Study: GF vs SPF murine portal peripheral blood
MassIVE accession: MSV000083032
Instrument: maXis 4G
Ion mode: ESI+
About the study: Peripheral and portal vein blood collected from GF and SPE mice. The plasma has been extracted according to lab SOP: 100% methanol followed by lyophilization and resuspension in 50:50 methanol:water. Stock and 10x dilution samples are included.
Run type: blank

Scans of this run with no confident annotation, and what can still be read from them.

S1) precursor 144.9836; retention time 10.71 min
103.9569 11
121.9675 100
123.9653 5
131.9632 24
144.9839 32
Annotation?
Best ion formula, uncertain: C5H2N2NaS+. This spectrum alone may not be enough to confirm it. Much of the strong signal is not assigned to this ion.

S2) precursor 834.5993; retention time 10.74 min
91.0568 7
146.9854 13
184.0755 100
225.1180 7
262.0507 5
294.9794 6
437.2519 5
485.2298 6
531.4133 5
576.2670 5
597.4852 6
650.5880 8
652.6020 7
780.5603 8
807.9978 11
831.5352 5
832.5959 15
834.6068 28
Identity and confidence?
Likely the lipid PC 40:6 (C48H84NO8P, [M+H]+). Estimated probability 0.89.
Peaks: m/z 146.9854 C4H4O4P+ | m/z 184.0755 C5H15NO4P+ | m/z 437.2519 C31H33O2+ | m/z 780.5603 C44H79NO8P+ | m/z 834.6068 C48H85NO8P+ precursor

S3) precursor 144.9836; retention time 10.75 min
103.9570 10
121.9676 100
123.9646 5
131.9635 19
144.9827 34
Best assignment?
Best ion formula, uncertain: C5H2N2NaS+. This spectrum alone may not be enough to confirm it. Much of the strong signal is not assigned to this ion.

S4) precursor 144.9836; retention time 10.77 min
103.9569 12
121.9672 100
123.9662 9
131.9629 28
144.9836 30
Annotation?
Best ion formula, uncertain: C5H2N2NaS+. This spectrum alone may not be enough to confirm it. Much of the strong signal is not assigned to this ion.

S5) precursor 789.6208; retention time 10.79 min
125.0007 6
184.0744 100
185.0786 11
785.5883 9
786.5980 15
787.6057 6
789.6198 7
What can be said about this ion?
Likely the lipid PC 36:1 (C44H86NO8P, [M+H]+). What was isolated is the M+1 isotope of that ion. Estimated probability 0.83.

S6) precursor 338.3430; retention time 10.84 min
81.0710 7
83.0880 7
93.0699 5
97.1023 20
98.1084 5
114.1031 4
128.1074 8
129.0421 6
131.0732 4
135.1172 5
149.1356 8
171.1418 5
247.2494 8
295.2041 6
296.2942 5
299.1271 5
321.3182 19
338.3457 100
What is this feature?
Best ion formula, uncertain: C22H44NO+.

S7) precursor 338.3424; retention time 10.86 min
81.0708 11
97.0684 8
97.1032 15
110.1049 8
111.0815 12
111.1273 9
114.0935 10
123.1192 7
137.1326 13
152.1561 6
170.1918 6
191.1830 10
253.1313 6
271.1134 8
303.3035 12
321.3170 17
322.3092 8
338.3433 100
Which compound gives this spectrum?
Likely the lipid FA 22:1 amide (C22H43NO, [M+H]+).

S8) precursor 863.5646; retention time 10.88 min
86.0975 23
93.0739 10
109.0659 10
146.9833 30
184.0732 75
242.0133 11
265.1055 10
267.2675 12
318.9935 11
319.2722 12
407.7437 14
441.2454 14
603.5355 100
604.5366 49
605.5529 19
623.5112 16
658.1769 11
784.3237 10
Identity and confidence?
No confident formula. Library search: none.

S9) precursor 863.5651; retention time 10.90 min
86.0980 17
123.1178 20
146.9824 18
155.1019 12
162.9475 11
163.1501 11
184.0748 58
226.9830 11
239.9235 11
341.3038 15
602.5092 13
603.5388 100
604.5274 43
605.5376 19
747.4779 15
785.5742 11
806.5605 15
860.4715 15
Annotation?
No confident formula. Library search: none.

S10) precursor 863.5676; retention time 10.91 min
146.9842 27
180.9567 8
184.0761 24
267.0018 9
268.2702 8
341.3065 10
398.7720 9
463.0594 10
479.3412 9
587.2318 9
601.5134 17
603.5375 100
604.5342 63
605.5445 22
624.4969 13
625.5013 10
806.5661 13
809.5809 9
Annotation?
Likely formula C45H83O13P ([M+H]+, ion C45H84O13P+). A better scan would help confirm this. Estimated probability 0.74.
Peaks: m/z 146.9842 C4H4O4P+ | m/z 341.3065 C21H41O3+ | m/z 479.3412 C28H47O6+ | m/z 603.5375 C39H71O4+ | m/z 624.4969 C37H68O7+• | m/z 625.5013 C37H70O5P+

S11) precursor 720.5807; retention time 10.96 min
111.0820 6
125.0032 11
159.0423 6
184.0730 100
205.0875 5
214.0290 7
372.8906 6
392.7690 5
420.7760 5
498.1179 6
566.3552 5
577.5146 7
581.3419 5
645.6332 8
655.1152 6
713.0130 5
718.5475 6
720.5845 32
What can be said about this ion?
Best ion formula, uncertain: C40H81NO7P+. What was isolated is the M+2 isotope of that ion.

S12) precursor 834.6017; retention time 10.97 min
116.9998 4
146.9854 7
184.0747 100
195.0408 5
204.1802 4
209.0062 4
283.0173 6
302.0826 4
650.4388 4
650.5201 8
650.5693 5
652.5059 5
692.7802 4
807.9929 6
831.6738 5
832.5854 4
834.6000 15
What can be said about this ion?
Likely the lipid PC 40:6 (C48H84NO8P, [M+H]+). Estimated probability 0.75.
Peaks: m/z 146.9854 C4H4O4P+ | m/z 184.0747 C5H15NO4P+ | m/z 283.0173 C15H8O4P+ | m/z 302.0826 C19H12NO3+ | m/z 650.5201 C42H68NO4+ | m/z 834.6000 C48H85NO8P+ precursor

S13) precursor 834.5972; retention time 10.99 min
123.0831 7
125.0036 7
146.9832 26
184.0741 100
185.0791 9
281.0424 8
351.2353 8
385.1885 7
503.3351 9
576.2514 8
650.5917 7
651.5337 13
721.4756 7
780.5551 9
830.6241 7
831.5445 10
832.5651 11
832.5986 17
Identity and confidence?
Likely the lipid PC 40:6 (C48H84NO8P, [M+H]+). Estimated probability 0.75.
Peaks: m/z 184.0741 C5H15NO4P+ | m/z 281.0424 C9H14O8P+ | m/z 351.2353 C24H31O2+ | m/z 780.5551 C44H79NO8P+

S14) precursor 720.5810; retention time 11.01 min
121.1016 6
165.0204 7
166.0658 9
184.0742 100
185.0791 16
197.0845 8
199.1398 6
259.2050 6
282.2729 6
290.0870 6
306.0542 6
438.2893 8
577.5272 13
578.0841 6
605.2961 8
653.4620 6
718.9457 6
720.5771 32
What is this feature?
Best ion formula, uncertain: C40H81NO7P+. What was isolated is the M+2 isotope of that ion. Estimated probability 0.52.

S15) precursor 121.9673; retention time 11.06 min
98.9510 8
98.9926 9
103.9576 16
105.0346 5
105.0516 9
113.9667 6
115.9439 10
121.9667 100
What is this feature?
Likely inorganic or metal-containing ion. Estimated probability 0.65.

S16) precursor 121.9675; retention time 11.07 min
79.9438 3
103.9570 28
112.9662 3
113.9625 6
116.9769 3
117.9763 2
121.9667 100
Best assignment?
Likely inorganic or metal-containing ion. Estimated probability 0.80.

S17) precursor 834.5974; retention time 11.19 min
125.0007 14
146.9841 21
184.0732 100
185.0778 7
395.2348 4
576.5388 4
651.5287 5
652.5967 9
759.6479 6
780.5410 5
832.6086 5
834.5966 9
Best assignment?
Best ion formula, uncertain: C48H85NO8P+. Estimated probability 0.85.
Peaks: m/z 125.0007 C2H6O4P+ | m/z 146.9841 C4H4O4P+ | m/z 184.0732 C9H12O4+• | m/z 395.2348 C22H36O4P+ | m/z 576.5388 C37H70NO3+ | m/z 834.5966 C48H85NO8P+ precursor

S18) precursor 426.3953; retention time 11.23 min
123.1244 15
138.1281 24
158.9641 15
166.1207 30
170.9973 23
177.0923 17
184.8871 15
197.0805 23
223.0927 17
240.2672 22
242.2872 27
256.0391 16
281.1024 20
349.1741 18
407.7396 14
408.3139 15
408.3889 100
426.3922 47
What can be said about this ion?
Best ion formula, uncertain: C26H52NO3+. A better scan would help confirm this. Much of the strong signal is not assigned to this ion.

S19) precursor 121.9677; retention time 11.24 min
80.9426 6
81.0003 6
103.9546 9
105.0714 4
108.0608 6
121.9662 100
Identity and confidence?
Likely inorganic or metal-containing ion. A better scan would help confirm this. Estimated probability 0.70.

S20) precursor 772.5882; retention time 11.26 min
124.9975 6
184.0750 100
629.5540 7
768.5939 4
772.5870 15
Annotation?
Best ion formula, uncertain: C43H83NO8P+. Estimated probability 0.89.
Peaks: m/z 184.0750 C5H15NO4P+ | m/z 629.5540 C41H73O4+ | m/z 772.5870 C43H83NO8P+ precursor

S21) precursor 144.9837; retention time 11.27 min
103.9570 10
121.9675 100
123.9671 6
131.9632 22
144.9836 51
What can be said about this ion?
Probably not a sample metabolite as such: chromium adduct ion, CrC2H7NO3+. A better scan would help confirm this. Estimated probability 0.82.

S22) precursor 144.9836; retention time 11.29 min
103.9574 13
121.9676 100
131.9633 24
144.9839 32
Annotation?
Probably not a sample metabolite as such: chromium adduct ion, CrC2H7NO3+. A better scan would help confirm this. Estimated probability 0.77.

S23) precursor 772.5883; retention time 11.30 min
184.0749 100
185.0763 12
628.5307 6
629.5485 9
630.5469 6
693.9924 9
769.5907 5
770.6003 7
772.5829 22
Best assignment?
Best ion formula, uncertain: C43H83NO8P+. Estimated probability 0.84.
Peaks: m/z 184.0749 C5H15NO4P+ | m/z 772.5829 C43H83NO8P+ precursor

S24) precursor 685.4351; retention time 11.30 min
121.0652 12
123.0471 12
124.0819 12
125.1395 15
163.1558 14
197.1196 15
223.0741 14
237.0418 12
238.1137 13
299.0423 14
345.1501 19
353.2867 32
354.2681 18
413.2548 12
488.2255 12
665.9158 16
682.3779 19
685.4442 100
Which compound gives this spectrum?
Best ion formula, uncertain: C42H63NaO4P+. Another ion of the same compound would help confirm this.

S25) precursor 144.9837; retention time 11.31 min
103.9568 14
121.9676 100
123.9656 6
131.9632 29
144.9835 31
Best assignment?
Probably not a sample metabolite as such: chromium adduct ion, CrC2H7NO3+. A better scan would help confirm this. Estimated probability 0.77.
